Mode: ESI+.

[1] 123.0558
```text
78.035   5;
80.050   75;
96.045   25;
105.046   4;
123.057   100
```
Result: Likely Nicotinamide, NC(=O)c1cccnc1 (C6H6N2O, [M+H]+). This scan alone may not settle the call. Observed at 10.2 min.
Candidates for C6H6N2O [M+H]+, with the chance of each: Nicotinamide, NC(=O)c1cccnc1 (83%); something else (17%)
Fragment ions: 123.057 precursor; 105.046 C6H5N2+; 96.045 C5H6NO+; 80.050 C5H6N+; 78.035 C5H4N+

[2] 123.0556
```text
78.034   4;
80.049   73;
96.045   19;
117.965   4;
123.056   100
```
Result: Likely Nicotinamide, NC(=O)c1cccnc1 (C6H6N2O, [M+H]+). Class: Pyridines and derivatives. Observed at 10.2 min.
Candidates for C6H6N2O [M+H]+, with the chance of each: Nicotinamide, NC(=O)c1cccnc1 (89%); something else (11%)
Fragment ions: 123.056 precursor; 96.045 C5H6NO+; 80.049 C5H6N+; 78.034 C5H4N+

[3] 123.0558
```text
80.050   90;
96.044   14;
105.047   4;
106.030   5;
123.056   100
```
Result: Likely Nicotinamide, NC(=O)c1cccnc1 (C6H6N2O, [M+H]+). Class: Pyridines and derivatives. Observed at 10.2 min.
Candidates for C6H6N2O [M+H]+, with the chance of each: Nicotinamide, NC(=O)c1cccnc1 (89%); something else (11%)
Fragment ions: 123.056 precursor; 106.030 C6H4NO+; 96.044 C5H6NO+; 80.050 C5H6N+

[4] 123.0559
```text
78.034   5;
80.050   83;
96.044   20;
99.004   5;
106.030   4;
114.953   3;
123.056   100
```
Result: Likely Nicotinamide, NC(=O)c1cccnc1 (C6H6N2O, [M+H]+). Class: Pyridines and derivatives. Observed at 10.2 min.
Candidates for C6H6N2O [M+H]+, with the chance of each: Nicotinamide, NC(=O)c1cccnc1 (89%); something else (11%)
Fragment ions: 123.056 precursor; 106.030 C6H4NO+; 96.044 C5H6NO+; 80.050 C5H6N+; 78.034 C5H4N+

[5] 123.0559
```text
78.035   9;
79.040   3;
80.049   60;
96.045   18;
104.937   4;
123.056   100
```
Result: Likely Nicotinamide, NC(=O)c1cccnc1 (C6H6N2O, [M+H]+). Class: Pyridines and derivatives. This scan alone may not settle the call. Observed at 10.2 min.
Candidates for C6H6N2O [M+H]+, with the chance of each: Nicotinamide, NC(=O)c1cccnc1 (83%); something else (17%)
Fragment ions: 123.056 precursor; 96.045 C5H6NO+; 80.049 C5H6N+; 78.035 C5H4N+

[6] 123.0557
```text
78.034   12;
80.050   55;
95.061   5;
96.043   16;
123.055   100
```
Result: Likely Nicotinamide, NC(=O)c1cccnc1 (C6H6N2O, [M+H]+). Class: Pyridines and derivatives. Observed at 10.3 min.
Candidates for C6H6N2O [M+H]+, with the chance of each: Nicotinamide, NC(=O)c1cccnc1 (90%); something else (10%)
Fragment ions: 123.055 precursor; 96.043 C5H6NO+; 95.061 C5H7N2+; 80.050 C5H6N+; 78.034 C5H4N+

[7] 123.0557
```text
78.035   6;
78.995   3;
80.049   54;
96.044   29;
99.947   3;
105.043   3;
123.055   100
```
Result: Likely Nicotinamide, NC(=O)c1cccnc1 (C6H6N2O, [M+H]+). Class: Pyridines and derivatives. Observed at 10.3 min.
Candidates for C6H6N2O [M+H]+, with the chance of each: Nicotinamide, NC(=O)c1cccnc1 (89%); something else (11%)
Fragment ions: 123.055 precursor; 105.043 C6H5N2+; 96.044 C5H6NO+; 80.049 C5H6N+; 78.035 C5H4N+

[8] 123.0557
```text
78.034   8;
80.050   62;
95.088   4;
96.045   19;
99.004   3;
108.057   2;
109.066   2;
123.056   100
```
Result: Likely Nicotinamide, NC(=O)c1cccnc1 (C6H6N2O, [M+H]+). Class: Pyridines and derivatives. This scan alone may not settle the call. Observed at 10.3 min.
Candidates for C6H6N2O [M+H]+, with the chance of each: Nicotinamide, NC(=O)c1cccnc1 (83%); something else (17%)
Fragment ions: 123.056 precursor; 96.045 C5H6NO+; 80.050 C5H6N+; 78.034 C5H4N+

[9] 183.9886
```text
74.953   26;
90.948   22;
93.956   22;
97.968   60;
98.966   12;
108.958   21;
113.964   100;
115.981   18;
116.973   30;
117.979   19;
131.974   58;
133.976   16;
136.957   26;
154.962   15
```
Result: Reads as inorganic or metal-containing ion. This scan alone may not settle the call. Observed at 10.3 min.

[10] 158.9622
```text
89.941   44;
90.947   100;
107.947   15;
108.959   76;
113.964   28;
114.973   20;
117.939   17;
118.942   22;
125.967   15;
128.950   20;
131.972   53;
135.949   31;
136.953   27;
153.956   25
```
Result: Reads as inorganic or metal-containing ion. Observed at 10.3 min.

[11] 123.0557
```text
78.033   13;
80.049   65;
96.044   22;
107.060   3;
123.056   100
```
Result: Likely Nicotinamide, NC(=O)c1cccnc1 (C6H6N2O, [M+H]+). Class: Pyridines and derivatives. Observed at 10.3 min.
Candidates for C6H6N2O [M+H]+, with the chance of each: Nicotinamide, NC(=O)c1cccnc1 (90%); something else (10%)
Fragment ions: 123.056 precursor; 96.044 C5H6NO+; 80.049 C5H6N+; 78.033 C5H4N+

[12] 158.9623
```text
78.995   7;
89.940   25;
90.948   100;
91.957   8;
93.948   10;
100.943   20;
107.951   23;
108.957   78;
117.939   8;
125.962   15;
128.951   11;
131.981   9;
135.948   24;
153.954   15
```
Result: Reads as inorganic or metal-containing ion. Observed at 10.3 min.

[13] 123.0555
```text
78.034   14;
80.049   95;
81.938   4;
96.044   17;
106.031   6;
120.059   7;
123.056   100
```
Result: Likely Nicotinamide, NC(=O)c1cccnc1 (C6H6N2O, [M+H]+). Class: Pyridines and derivatives. Observed at 10.4 min.
Candidates for C6H6N2O [M+H]+, with the chance of each: Nicotinamide, NC(=O)c1cccnc1 (89%); something else (11%)
Fragment ions: 123.056 precursor; 96.044 C5H6NO+; 80.049 C5H6N+; 78.034 C5H4N+

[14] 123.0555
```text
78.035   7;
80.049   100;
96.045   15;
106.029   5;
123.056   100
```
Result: Likely Nicotinamide, NC(=O)c1cccnc1 (C6H6N2O, [M+H]+). Class: Pyridines and derivatives. Observed at 10.4 min.
Candidates for C6H6N2O [M+H]+, with the chance of each: Nicotinamide, NC(=O)c1cccnc1 (90%); something else (10%)
Fragment ions: 123.056 precursor; 106.029 C6H4NO+; 96.045 C5H6NO+; 80.049 C5H6N+; 78.035 C5H4N+

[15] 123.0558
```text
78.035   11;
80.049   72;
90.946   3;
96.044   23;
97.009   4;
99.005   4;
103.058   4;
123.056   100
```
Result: Likely Nicotinamide, NC(=O)c1cccnc1 (C6H6N2O, [M+H]+). Class: Pyridines and derivatives. This scan alone may not settle the call. Observed at 10.4 min.
Candidates for C6H6N2O [M+H]+, with the chance of each: Nicotinamide, NC(=O)c1cccnc1 (83%); something else (17%)
Fragment ions: 123.056 precursor; 96.044 C5H6NO+; 80.049 C5H6N+; 78.035 C5H4N+

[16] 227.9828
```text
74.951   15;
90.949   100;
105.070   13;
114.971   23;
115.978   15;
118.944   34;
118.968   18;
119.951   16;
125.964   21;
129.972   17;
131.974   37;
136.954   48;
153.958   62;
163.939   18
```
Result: Reads as inorganic or metal-containing ion. This scan alone may not settle the call. Observed at 10.4 min.

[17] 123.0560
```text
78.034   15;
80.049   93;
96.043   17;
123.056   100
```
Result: Tentatively Nicotinamide, NC(=O)c1cccnc1 (C6H6N2O, [M+H]+). This scan alone may not settle the call. Observed at 10.4 min.
Candidates for C6H6N2O [M+H]+, with the chance of each: Nicotinamide, NC(=O)c1cccnc1 (61%); something else (39%)
Fragment ions: 123.056 precursor; 96.043 C5H6NO+; 80.049 C5H6N+; 78.034 C5H4N+

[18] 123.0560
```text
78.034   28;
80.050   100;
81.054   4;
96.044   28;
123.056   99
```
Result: Likely Nicotinamide, NC(=O)c1cccnc1 (C6H6N2O, [M+H]+). Class: Pyridines and derivatives. This scan alone may not settle the call. Observed at 10.4 min.
Candidates for C6H6N2O [M+H]+, with the chance of each: Nicotinamide, NC(=O)c1cccnc1 (82%); something else (18%)
Fragment ions: 123.056 precursor; 96.044 C5H6NO+; 80.050 C5H6N+; 78.034 C5H4N+

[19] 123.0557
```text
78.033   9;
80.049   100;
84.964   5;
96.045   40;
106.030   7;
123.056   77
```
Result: Likely Nicotinamide, NC(=O)c1cccnc1 (C6H6N2O, [M+H]+). Class: Pyridines and derivatives. Observed at 10.4 min.
Candidates for C6H6N2O [M+H]+, with the chance of each: Nicotinamide, NC(=O)c1cccnc1 (89%); something else (11%)
Fragment ions: 123.056 precursor; 106.030 C6H4NO+; 96.045 C5H6NO+; 80.049 C5H6N+; 78.033 C5H4N+

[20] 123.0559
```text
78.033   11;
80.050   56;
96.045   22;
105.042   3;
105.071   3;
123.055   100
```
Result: Likely Nicotinamide, NC(=O)c1cccnc1 (C6H6N2O, [M+H]+). Class: Pyridines and derivatives. This scan alone may not settle the call. Observed at 10.5 min.
Candidates for C6H6N2O [M+H]+, with the chance of each: Nicotinamide, NC(=O)c1cccnc1 (82%); something else (18%)
Fragment ions: 123.055 precursor; 96.045 C5H6NO+; 80.050 C5H6N+; 78.033 C5H4N+

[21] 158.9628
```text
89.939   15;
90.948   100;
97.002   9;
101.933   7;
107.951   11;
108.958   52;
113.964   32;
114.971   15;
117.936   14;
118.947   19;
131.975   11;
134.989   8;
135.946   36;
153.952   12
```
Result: Reads as inorganic or metal-containing ion. Observed at 10.5 min.

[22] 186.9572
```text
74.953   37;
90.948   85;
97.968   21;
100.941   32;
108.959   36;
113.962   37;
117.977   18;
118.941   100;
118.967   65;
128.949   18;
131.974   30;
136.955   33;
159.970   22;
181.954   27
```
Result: Reads as inorganic or metal-containing ion. This scan alone may not settle the call. Observed at 10.5 min.

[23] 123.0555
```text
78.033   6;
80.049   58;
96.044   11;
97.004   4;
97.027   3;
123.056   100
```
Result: Likely Nicotinamide, NC(=O)c1cccnc1 (C6H6N2O, [M+H]+). Observed at 10.5 min.
Candidates for C6H6N2O [M+H]+, with the chance of each: Nicotinamide, NC(=O)c1cccnc1 (89%); something else (11%)
Fragment ions: 123.056 precursor; 96.044 C5H6NO+; 80.049 C5H6N+; 78.033 C5H4N+

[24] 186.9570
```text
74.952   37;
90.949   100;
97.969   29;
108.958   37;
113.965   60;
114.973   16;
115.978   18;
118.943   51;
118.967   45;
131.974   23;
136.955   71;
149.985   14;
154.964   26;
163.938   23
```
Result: Reads as inorganic or metal-containing ion. Observed at 10.5 min.

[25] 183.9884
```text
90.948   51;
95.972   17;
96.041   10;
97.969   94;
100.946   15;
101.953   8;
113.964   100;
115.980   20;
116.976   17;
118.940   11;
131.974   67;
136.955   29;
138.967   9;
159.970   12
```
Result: Reads as inorganic or metal-containing ion. Observed at 10.5 min.

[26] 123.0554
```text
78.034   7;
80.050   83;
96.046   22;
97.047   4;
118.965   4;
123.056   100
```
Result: Likely Nicotinamide, NC(=O)c1cccnc1 (C6H6N2O, [M+H]+). Class: Pyridines and derivatives. Observed at 10.5 min.
Candidates for C6H6N2O [M+H]+, with the chance of each: Nicotinamide, NC(=O)c1cccnc1 (89%); something else (11%)
Fragment ions: 123.056 precursor; 96.046 C5H6NO+; 80.050 C5H6N+; 78.034 C5H4N+

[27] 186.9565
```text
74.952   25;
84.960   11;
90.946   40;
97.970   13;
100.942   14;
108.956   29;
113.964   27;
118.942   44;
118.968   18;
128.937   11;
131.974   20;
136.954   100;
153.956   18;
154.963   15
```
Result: Reads as inorganic or metal-containing ion. Observed at 10.5 min.

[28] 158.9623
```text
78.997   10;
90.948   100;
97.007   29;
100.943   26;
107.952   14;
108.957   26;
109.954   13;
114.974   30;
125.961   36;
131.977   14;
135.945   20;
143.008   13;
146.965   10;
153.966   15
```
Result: Reads as inorganic or metal-containing ion. Observed at 10.5 min.

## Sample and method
Organism: Mus musculus
Instrument: maXis
This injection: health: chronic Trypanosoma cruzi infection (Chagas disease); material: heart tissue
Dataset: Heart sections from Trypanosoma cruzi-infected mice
